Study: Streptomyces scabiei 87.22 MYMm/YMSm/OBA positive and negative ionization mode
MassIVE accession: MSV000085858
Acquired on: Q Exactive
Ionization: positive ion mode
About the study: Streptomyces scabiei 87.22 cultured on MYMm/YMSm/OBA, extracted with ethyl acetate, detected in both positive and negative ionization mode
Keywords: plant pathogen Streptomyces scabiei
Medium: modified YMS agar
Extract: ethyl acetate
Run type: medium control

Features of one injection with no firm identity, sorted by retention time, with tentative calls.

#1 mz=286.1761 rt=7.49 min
- M 5 to 30%: 72.0815 [C4H10N+] 112.0873 [C5H10N3+] 115.0869 [C5H11N2O+] 156.1132 [C7H14N3O+] 158.0924 [C6H12N3O2+] 271.1765
- S over 30%: 70.0658 [C4H8N+] 86.0970 [C5H12N+] 116.0709 [C5H10NO2+] 175.1190
Annotation: C13H24N3O4+; most likely C13H23N3O4 as [M+H]+. No structure assigned. (p = 0.98)

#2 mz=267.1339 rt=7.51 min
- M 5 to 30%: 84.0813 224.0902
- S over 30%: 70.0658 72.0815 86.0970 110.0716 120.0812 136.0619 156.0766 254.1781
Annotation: Ion formula probably C13H19N2O4+.

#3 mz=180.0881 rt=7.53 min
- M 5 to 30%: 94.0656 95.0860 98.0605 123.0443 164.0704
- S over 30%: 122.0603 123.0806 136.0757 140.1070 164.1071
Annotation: Fragments with one fitting formula: 136.0757 C8H10NO+, 123.0806 C8H11O+, 123.0443 C7H7O2+, 122.0603 C7H8NO+. No confident formula. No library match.

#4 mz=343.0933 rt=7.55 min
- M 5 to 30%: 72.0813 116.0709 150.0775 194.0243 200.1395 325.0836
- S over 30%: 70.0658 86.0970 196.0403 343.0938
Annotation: Neutral losses: H2O to 325.0836. Fragments with one fitting formula: 150.0775 C6H8N5+, 116.0709 C5H10NO2+, 86.0970 C5H12N+, 72.0813 C4H10N+. No confident formula. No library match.

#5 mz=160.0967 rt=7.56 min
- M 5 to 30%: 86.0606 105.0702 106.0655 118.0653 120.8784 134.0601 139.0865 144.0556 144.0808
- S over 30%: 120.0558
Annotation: C7H14NO3+; most likely C7H13NO3 as [M+H]+. No structure assigned. Much of the strong signal is not assigned to this ion.

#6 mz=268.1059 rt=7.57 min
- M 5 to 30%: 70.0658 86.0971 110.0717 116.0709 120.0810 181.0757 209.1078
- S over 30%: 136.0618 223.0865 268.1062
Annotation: Fragments with one fitting formula: 136.0618 C5H6N5+, 120.0810 C8H10N+, 116.0709 C5H10NO2+, 110.0717 C5H8N3+. No confident formula. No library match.

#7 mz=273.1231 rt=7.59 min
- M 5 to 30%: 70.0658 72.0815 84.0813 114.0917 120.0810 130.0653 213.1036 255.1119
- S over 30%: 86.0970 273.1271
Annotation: Neutral losses: H2O to 255.1119, C2H4O2 to 213.1036. Fragments with one fitting formula: 130.0653 C9H8N+, 120.0810 C8H10N+, 114.0917 C6H12NO+, 86.0970 C5H12N+, 84.0813 C5H10N+. No confident formula. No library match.

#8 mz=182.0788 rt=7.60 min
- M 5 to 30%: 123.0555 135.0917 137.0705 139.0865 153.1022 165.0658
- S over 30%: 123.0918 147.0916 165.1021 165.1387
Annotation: Ion formula probably C7H13NNaO3+. Another ion of the same compound would help confirm this. Much of the strong signal is not assigned to this ion.

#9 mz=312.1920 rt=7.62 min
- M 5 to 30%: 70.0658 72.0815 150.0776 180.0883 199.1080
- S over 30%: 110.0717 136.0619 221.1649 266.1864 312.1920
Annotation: Neutral losses: CH2O2 to 266.1864. Fragments with one fitting formula: 150.0776 C6H8N5+, 136.0619 C5H6N5+, 110.0717 C5H8N3+. No confident formula. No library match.

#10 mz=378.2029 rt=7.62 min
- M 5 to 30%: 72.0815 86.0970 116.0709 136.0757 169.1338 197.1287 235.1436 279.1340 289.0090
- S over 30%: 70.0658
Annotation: Fragments with one fitting formula: 169.1338 C9H17N2O+, 136.0757 C8H10NO+, 116.0709 C5H10NO2+, 86.0970 C5H12N+. No confident formula. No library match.

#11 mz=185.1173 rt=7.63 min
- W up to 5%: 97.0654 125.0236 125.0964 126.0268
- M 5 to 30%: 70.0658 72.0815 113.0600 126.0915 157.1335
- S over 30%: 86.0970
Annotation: Fragments with one fitting formula: 126.0915 C7H12NO+, 113.0600 C6H9O2+. No confident formula. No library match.

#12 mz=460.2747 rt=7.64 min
- M 5 to 30%: 70.0658 [C4H8N+] 84.0450 [C4H6NO+] 84.0814 [C5H10N+] 129.1023 [C6H13N2O+] 143.1180 [C7H15N2O+] 159.0767 [C6H11N2O3+] 171.1129 [C8H15N2O2+] 272.1606 [C12H22N3O4+]
- S over 30%: 72.0815 [C4H10N+] 86.0970 [C5H12N+]
Annotation: C20H38N5O7+; most likely C20H37N5O7 as [M+H]+. No structure assigned. (p = 0.78)

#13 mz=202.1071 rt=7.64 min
- W up to 5%: 133.1013
- M 5 to 30%: 100.0761 [C5H10NO+] 101.0794 109.0764 125.0711 143.0902 147.1168
- S over 30%: 86.0970 [C5H12N+] 143.1179 146.1176 [C7H16NO2+ (C2O2 lost)]
Annotation: Ion formula probably C9H16NO4+. This spectrum alone may not be enough to confirm it. (p = 0.80)

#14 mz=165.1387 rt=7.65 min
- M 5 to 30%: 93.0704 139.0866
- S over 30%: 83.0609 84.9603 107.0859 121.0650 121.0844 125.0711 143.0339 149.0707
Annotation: Ion formula probably C10H17N2+. This spectrum alone may not be enough to confirm it. Much of the strong signal is not assigned to this ion.

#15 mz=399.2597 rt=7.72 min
- M 5 to 30%: 70.0658 [C4H8N+] 116.0709 [C5H10NO2+] 175.1190 [C6H15N4O2+] 187.1077 [C8H15N2O3+] 189.1235 [C8H17N2O3+] 213.1597 [C11H21N2O2+] 288.2027
- S over 30%: 72.0815 [C4H10N+] 86.0970 [C5H12N+] 185.1649 [C10H21N2O+]
Annotation: Ion formula probably C19H35N4O5+. This spectrum alone may not be enough to confirm it. (p = 0.54)
